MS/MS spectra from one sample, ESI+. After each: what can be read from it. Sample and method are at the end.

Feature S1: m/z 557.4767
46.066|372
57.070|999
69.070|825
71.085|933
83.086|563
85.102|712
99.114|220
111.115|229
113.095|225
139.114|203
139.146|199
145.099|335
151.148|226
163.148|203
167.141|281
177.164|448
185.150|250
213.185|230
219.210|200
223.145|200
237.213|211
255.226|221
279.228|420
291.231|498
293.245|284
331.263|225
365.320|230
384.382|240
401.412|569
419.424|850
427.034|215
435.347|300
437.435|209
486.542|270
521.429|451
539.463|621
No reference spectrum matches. No formula scored well. Small ions: 163.148 C12H19+, 151.148 C11H19+, 85.102 C6H13+, 83.086 C6H11+, 71.085 C5H11+, 69.070 C5H9+, 57.070 C4H9+.

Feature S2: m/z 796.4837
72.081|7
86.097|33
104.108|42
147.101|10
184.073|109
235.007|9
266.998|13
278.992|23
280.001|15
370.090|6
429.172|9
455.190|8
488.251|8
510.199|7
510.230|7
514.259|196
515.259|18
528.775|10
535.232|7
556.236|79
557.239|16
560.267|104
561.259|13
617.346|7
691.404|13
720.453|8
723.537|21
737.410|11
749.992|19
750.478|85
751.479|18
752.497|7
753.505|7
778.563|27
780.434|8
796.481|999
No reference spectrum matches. No formula scored well. Mass differences fit CH2O2 to 750.478. Small ions: 147.101 C7H15O3+, 86.097 C5H12N+.

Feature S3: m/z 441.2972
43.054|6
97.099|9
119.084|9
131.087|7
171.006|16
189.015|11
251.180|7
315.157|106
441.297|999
[M+Na]+ of C26H42O4; a weak lead is Diisononyl phthalate, CC(C)CCCCCCOC(=O)c1ccccc1C(=O)OCCCCCCC(C)C or something close to it. Likely class: Benzene and substituted derivatives.
Annotated peaks: 441.297: precursor; 315.157: C17H24NaO4+; 189.015: C8H6NaO4+; 43.054: C3H7+
Chance of each structure for C26H42O4 [M+Na]+: Diisononyl phthalate, CC(C)CCCCCCOC(=O)c1ccccc1C(=O)OCCCCCCC(C)C 0.62; Bis(3,5,5-trimethylhexyl) phthalate, CC(CCOC(=O)c1ccccc1C(=O)OCCC(C)CC(C)(C)C)CC(C)(C)C 0.09; Dinonyl phthalate, CCCCCCCCCOC(=O)c1ccccc1C(=O)OCCCCCCCCC 0.05; Di(2,6-dimethyl-4-heptyl) phthalate, CC(C)CC(CC(C)C)OC(=O)c1ccccc1C(=O)OC(CC(C)C)CC(C)C 0.04; not listed 0.20

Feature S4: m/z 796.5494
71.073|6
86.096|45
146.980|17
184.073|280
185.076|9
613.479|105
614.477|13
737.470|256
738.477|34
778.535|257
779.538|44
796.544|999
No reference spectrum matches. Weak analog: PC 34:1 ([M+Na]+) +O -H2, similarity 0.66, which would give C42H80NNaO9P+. No formula scored well. Small ions: 86.096 C5H12N+.

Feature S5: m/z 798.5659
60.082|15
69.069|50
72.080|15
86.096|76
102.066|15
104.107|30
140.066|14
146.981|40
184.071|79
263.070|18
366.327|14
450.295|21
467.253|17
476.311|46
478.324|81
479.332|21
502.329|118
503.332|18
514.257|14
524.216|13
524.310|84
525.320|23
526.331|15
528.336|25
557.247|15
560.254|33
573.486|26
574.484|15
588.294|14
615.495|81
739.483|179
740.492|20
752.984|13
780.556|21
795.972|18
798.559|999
Ion formula probably C42H82NNaO9P+. This ion alone may not settle the call.
Annotated peaks: 798.559: precursor; 574.484: C36H64NO4+; 525.320: C25H50O9P+; 524.310: C26H48NNaO6P+; 502.329: C26H49NO6P+; 476.311: C22H48NNaO6P+; 467.253: C23H41NaO6P+; 450.295: C20H46NNaO6P+; 146.981: C2H5NaO4P+; 104.107: C5H14NO+; 86.096: C5H12N+; 72.080: C4H10N+; 69.069: C5H9+

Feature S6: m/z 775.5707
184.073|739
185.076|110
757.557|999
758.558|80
Ion formula probably C42H81NO9P+. The selected precursor is its M+1 isotope peak.

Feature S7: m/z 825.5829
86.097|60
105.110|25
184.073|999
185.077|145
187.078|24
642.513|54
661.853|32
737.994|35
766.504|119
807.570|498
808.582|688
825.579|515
Ion formula probably C46H83NO9P+. The selected precursor is its M+1 isotope peak.

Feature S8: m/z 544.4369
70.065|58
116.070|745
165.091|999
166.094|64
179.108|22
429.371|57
C34H58NO4+; most likely C34H57NO4 as [M+H]+. No structure assigned. Likely class: Prenol lipids.
Annotated peaks: 429.371: C29H49O2+; 165.091: C10H13O2+; 116.070: C5H10NO2+; 70.065: C4H8N+

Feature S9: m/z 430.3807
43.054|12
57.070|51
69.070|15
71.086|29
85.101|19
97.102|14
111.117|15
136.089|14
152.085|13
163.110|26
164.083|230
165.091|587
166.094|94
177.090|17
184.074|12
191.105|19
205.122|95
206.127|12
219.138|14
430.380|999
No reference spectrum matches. Formula candidates: C25H53NO2P+ 0.11. Small ions: 57.070 C4H9+.

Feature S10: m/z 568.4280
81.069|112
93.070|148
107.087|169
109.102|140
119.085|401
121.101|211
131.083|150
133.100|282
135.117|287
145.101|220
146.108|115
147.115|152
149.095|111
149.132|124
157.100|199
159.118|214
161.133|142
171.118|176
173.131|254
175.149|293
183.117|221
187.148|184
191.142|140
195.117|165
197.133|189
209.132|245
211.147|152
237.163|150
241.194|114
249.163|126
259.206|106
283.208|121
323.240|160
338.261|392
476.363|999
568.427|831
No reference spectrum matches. No formula scored well. Small ions: 157.100 C12H13+, 149.132 C11H17+, 145.101 C11H13+, 135.117 C10H15+, 121.101 C9H13+, 119.085 C9H11+, 93.070 C7H9+.

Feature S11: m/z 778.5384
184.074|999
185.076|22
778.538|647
C44H77NO8P+; most likely C44H76NO8P as [M+H]+. No structure assigned. Likely class: Glycerophospholipids.
Annotated peaks: 778.538: precursor; 184.074: C5H15NO4P+

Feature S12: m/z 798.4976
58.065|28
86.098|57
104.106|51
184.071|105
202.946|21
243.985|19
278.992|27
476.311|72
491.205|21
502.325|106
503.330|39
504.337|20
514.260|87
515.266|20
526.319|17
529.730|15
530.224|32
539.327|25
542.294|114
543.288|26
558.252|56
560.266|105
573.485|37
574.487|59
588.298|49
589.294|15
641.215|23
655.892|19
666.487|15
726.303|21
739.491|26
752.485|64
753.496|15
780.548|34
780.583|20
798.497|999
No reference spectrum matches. No formula scored well. Small ions: 58.065 C3H8N+.

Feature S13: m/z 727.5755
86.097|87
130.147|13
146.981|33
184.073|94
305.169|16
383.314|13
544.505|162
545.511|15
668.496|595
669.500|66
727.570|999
C39H81N2NaO6P+; most likely C39H81N2O6P as [M+Na]+. No structure assigned.
Annotated peaks: 727.570: precursor; 668.496: C36H72NNaO6P+ (loss of C3H9N); 544.505: C34H67NNaO2+; 86.097: C5H12N+

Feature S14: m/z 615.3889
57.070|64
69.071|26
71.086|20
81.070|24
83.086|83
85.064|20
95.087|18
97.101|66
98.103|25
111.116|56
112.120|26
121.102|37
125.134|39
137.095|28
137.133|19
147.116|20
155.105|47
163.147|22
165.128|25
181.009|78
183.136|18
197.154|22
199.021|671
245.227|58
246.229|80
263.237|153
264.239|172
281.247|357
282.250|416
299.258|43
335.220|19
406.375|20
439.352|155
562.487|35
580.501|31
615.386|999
C34H56NaO8+; most likely C34H56O8 as [M+Na]+. No structure assigned.
Annotated peaks: 615.386: precursor; 299.258: C18H35O3+; 281.247: C18H33O2+; 263.237: C18H31O+; 245.227: C18H29+; 199.021: C6H8NaO6+; 121.102: C9H13+; 111.116: C8H15+; 97.101: C7H13+; 83.086: C6H11+; 57.070: C4H9+

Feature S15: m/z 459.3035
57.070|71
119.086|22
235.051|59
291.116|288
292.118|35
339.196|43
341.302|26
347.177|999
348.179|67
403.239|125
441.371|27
Ion formula probably C28H44O3P+. Likely class: Benzene and substituted derivatives.
Annotated peaks: 403.239: C24H36O3P+ (loss of C4H8); 347.177: C20H28O3P+; 235.051: C12H12O3P+; 57.070: C4H9+
Chance of each structure for C28H43O3P [M+H]+: bis(2,4-ditert-butylphenyl) hydrogen phosphite, CC(C)(C)c1ccc(OP(O)Oc2ccc(C(C)(C)C)cc2C(C)(C)C)c(C(C)(C)C)c1 0.45; not listed 0.55

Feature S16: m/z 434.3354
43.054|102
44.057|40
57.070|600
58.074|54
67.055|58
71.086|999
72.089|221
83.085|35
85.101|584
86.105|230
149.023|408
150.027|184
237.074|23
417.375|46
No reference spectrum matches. No formula scored well. Small ions: 85.101 C6H13+, 71.086 C5H11+, 67.055 C5H7+, 57.070 C4H9+, 43.054 C3H7+.

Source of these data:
Sample origin: Homo sapiens
Acquired on: 6545 Q-TOF LC/MS
This injection: dose: 15 uL injection
Project: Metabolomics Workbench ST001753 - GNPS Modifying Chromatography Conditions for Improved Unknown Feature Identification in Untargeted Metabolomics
Tags: GNPS
